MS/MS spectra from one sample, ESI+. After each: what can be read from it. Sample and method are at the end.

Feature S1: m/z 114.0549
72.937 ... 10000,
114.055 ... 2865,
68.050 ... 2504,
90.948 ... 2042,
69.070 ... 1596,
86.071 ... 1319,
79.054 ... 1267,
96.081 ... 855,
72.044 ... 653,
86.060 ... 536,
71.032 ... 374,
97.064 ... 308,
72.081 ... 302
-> Likely formula C5H7NO2 ([M+H]+, ion C5H8NO2+). Elutes at 450 s.

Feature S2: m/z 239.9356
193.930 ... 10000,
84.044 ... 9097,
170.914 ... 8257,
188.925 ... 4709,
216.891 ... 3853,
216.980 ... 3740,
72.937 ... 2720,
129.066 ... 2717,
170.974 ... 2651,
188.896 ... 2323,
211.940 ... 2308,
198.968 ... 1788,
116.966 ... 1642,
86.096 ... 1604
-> Likely inorganic or metal-containing ion. Elutes at 415 s.

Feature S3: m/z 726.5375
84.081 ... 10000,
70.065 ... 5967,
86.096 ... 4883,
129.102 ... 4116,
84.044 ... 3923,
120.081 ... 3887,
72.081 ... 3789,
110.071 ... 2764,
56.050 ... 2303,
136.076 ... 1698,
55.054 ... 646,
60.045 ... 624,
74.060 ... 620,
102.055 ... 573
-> Small ions: 136.076 C8H10NO+, 129.102 C6H13N2O+, 120.081 C8H10N+, 110.071 C5H8N3+, 102.055 C4H8NO2+, 86.096 C5H12N+, 84.081 C5H10N+, 84.044 C4H6NO+, 74.060 C3H8NO+, 72.081 C4H10N+, 70.065 C4H8N+, 60.045 C2H6NO+, 56.050 C3H6N+, 55.054 C4H7+. Possible markers: 136.076 (tyrosine immonium), 120.081 (phenylalanine immonium), 110.071 (histidine immonium). Candidate ion formulas, none certain: C38H72N5O8+, score 0.31. Elutes at 376 s.

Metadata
Source: Mus musculus
MS platform: Q Exactive
Material: small intestine tissue
Distance from anus: 25 cm
Method: C8 reverse phase, positive mode, Q Exactive ddMS2
Time: 12 days post infection
Setting: jejunum
Health: Chagas disease
Treatment: Trypanosoma cruzi infection
Project: Mice GIMap Small-Intestine Positive
